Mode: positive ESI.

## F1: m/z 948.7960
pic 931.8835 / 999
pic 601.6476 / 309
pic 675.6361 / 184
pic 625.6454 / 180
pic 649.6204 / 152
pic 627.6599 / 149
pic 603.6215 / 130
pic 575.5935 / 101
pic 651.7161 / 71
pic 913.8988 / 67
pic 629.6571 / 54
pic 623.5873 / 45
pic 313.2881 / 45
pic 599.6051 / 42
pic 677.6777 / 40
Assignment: Best ion formula, uncertain: C61H106NO6+. tR 70.0 min.

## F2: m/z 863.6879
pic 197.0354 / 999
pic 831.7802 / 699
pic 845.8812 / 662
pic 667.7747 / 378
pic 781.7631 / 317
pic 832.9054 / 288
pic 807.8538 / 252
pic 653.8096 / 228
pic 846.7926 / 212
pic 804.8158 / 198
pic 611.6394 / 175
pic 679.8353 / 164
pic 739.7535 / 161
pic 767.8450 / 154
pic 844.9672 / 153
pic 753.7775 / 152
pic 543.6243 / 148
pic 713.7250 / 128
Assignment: Best ion formula, uncertain: C52H96O7P+. Another ion of the same compound would help confirm this. tR 69.4 min.

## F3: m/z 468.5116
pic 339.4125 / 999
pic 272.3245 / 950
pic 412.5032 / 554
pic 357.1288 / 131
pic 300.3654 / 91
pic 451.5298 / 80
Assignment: Composition C31H66NO+; not identified further. This scan alone may not settle the call. Some main peaks are unassigned, so the spectrum may be mixed. tR 69.9 min.

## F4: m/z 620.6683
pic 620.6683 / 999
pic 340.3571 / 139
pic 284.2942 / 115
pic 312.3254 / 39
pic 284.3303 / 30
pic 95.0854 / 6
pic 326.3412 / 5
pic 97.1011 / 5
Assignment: Best ion formula, uncertain: C42H86NO+. tR 69.4 min.
Chance of each structure for C42H85NO [M+H]+: N-icosyldocosanamide, CCCCCCCCCCCCCCCCCCCCCC(=O)NCCCCCCCCCCCCCCCCCCCC 30%; N-docosylicosanamide, CCCCCCCCCCCCCCCCCCCCCCNC(=O)CCCCCCCCCCCCCCCCCCC 12%; N-tetracosyloctadecanamide, CCCCCCCCCCCCCCCCCCCCCCCCNC(=O)CCCCCCCCCCCCCCCCC 6%; not listed 52%
Assigned peaks: 284.2942 C18H38NO+; 284.3303 C19H42N+; 312.3254 C20H42NO+; 340.3571 C22H46NO+; 620.6683 C42H86NO+ (precursor)

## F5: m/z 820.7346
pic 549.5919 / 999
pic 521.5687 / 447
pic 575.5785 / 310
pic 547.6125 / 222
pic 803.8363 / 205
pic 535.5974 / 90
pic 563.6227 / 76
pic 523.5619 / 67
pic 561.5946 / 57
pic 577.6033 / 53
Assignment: Likely formula C51H94O6 ([M+NH4]+, ion C51H98NO6+). Class: Glycerolipids. This scan alone may not settle the call. tR 69.5 min.
Assigned peaks: 521.5687 C36H73O+; 547.6125 C39H79+; 549.5919 C38H77O+; 561.5946 C39H77O+; 575.5785 C39H75O2+

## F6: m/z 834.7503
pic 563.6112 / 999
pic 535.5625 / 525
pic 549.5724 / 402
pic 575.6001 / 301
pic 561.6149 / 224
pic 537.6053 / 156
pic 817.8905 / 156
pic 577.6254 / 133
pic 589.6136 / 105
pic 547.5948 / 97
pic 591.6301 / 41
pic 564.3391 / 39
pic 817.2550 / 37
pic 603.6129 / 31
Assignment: Best ion formula, uncertain: C52H100NO6+. tR 70.0 min.
Assigned peaks: 563.6112 C39H79O+; 577.6254 C40H81O+

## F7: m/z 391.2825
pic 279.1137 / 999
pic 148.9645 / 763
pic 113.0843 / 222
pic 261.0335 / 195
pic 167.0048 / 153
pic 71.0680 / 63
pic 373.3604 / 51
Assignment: Best ion formula, uncertain: C24H39O4+. This scan alone may not settle the call. Some main peaks are unassigned, so the spectrum may be mixed. tR 69.9 min.

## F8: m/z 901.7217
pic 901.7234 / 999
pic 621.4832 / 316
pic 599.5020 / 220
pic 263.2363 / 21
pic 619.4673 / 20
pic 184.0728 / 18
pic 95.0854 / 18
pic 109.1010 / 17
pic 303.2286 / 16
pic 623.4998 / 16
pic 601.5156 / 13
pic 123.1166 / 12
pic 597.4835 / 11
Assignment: Best ion formula, uncertain: C57H98NaO6+. tR 69.4 min.
Assigned peaks: 95.0854 C7H11+; 109.1010 C8H13+; 263.2363 C18H31O+; 901.7234 C57H98NaO6+ (precursor)

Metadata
Organism: Homo sapiens
Instrument: LTQ Orbitrap Velos
Method: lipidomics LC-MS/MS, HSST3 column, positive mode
Treatment: icMERS-CoV infection
Material: primary lung fibroblasts
Time: 0 h
Project: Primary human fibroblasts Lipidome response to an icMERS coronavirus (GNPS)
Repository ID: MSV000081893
